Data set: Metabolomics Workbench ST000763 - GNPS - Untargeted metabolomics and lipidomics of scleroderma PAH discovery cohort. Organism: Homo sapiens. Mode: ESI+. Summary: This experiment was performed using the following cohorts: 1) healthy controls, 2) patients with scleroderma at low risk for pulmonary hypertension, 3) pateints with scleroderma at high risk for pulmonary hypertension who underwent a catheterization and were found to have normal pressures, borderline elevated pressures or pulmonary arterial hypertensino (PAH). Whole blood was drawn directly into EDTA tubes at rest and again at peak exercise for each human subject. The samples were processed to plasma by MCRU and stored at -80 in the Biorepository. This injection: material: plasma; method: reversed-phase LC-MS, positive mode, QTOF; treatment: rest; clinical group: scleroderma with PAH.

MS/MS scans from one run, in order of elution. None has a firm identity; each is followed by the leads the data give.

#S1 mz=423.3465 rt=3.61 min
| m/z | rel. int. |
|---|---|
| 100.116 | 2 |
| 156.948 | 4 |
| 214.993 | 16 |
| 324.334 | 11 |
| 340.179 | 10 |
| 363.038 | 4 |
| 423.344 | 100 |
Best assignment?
Tentative composition C24H48NaO4+. Another ion of the same compound would help confirm this.

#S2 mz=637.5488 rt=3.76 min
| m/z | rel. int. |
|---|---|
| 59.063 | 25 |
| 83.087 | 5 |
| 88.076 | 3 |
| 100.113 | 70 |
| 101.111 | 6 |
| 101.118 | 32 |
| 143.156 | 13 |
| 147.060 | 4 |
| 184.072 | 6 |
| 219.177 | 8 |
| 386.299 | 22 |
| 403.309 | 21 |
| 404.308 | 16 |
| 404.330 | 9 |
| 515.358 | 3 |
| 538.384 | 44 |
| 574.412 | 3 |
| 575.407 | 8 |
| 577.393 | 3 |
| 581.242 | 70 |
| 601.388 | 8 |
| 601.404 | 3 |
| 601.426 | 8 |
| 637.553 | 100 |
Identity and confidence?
Low-mass fragments fit 100.113 C6H14N+, 83.087 C6H11+.

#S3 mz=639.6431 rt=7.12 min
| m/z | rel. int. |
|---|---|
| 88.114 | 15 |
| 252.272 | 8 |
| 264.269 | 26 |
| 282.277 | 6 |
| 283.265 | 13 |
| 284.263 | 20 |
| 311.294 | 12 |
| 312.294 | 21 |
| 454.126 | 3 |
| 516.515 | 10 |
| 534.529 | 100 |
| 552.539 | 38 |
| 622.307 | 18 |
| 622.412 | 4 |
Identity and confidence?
Ranked ion formulas (unconfirmed): C40H83N2O3+ (score 0.10, explains 32%).

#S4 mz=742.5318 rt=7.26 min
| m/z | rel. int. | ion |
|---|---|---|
| 120.968 | 1 |  |
| 164.010 | 3 |  |
| 184.073 | 2 |  |
| 579.532 | 5 |  |
| 579.560 | 2 |  |
| 601.515 | 11 | C37H70NaO4+ |
| 619.540 | 1 |  |
| 627.544 | 1 | C36H77NaO4P+ |
| 689.515 | 1 |  |
| 699.491 | 12 | C37H73NaO8P+ |
| 742.536 | 100 | precursor |
What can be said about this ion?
Tentative composition C39H78NNaO8P+. Likely class: Glycerophospholipids.

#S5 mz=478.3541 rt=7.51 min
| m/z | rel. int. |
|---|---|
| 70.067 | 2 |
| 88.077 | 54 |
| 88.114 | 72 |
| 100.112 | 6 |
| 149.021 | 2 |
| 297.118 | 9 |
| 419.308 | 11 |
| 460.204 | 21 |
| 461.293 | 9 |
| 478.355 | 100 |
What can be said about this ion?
Low-mass fragments fit 100.112 C6H14N+, 88.077 C4H10NO+.

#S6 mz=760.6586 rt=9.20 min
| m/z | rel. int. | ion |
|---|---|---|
| 100.113 | 20 | C6H14N+ |
| 101.115 | 8 |  |
| 184.073 | 100 | C5H15NO4P+ |
| 185.077 | 5 |  |
| 369.345 | 3 |  |
| 577.520 | 4 |  |
| 641.638 | 5 |  |
| 700.580 | 5 |  |
| 760.661 | 38 | precursor |
Annotation?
Tentative composition C44H91NO6P+.

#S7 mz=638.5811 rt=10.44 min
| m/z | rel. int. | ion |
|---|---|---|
| 149.132 | 4 |  |
| 175.150 | 3 |  |
| 243.209 | 2 |  |
| 271.249 | 3 |  |
| 367.343 | 9 |  |
| 369.350 | 100 | C27H45+ |
| 563.413 | 5 |  |
| 579.443 | 7 |  |
| 603.536 | 4 |  |
| 621.312 | 19 |  |
| 638.580 | 17 |  |
Identity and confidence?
A weak lead: CE 16:2, C43H72O2, [M+NH4]+. A better scan would help confirm this.

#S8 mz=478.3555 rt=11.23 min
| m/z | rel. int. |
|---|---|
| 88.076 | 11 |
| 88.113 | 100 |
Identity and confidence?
Low-mass fragments fit 88.113 C5H14N+, 88.076 C4H10NO+. Ranked ion formulas (unconfirmed): C25H52NO5S+ (score 0.21, explains 77%).

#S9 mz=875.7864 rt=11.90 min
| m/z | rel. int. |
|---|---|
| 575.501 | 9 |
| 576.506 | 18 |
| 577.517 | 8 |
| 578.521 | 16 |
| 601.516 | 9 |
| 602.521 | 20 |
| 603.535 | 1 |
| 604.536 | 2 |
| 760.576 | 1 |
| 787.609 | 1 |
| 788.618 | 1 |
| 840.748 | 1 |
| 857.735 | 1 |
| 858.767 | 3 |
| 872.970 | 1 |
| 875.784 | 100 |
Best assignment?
Ion formula C55H104NO6+; adduct and structure open. What was isolated is the M+1 isotope of that ion.

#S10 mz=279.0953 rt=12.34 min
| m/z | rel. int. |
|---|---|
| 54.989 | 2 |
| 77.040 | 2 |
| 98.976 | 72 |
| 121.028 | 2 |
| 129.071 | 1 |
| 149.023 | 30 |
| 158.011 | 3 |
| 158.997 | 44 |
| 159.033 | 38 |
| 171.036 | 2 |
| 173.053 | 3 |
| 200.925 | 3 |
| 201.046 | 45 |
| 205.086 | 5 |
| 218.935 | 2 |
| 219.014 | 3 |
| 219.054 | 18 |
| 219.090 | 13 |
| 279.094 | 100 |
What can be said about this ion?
Ion formula C18H16OP+; adduct and structure open. Much of the strong signal is not assigned to this ion.

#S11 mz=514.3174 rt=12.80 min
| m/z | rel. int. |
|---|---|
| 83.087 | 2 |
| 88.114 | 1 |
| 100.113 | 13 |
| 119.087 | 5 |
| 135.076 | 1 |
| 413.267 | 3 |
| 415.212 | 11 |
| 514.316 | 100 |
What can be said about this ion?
Low-mass fragments fit 119.087 C9H11+, 100.113 C6H14N+, 83.087 C6H11+. Ranked ion formulas (unconfirmed): C30H44NO6+ (score 0.43, explains 86%).

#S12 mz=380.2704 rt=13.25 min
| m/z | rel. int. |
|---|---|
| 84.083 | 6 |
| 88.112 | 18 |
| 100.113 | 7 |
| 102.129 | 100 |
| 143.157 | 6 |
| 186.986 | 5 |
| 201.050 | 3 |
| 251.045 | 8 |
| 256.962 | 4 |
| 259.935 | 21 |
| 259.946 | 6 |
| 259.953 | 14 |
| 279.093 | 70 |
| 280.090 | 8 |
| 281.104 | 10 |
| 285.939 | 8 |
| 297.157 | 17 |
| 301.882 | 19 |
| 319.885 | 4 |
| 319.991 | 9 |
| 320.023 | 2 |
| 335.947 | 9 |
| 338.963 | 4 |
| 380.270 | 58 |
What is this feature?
Low-mass fragments fit 102.129 C6H16N+, 100.113 C6H14N+, 88.112 C5H14N+.

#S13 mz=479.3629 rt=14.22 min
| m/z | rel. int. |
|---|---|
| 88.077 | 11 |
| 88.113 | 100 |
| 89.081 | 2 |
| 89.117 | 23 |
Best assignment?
Low-mass fragments fit 88.113 C5H14N+, 88.077 C4H10NO+. Ranked ion formulas (unconfirmed): C31H47N2O2+ (score 0.22, explains 58%).

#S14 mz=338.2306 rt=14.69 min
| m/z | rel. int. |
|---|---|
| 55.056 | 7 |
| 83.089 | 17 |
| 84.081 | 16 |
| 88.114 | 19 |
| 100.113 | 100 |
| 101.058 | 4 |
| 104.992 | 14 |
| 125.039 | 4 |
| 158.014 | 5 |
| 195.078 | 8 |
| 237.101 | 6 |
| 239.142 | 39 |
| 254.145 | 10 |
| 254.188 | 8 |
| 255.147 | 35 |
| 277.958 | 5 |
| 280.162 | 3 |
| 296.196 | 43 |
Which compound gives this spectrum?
Low-mass fragments fit 100.113 C6H14N+, 84.081 C5H10N+.
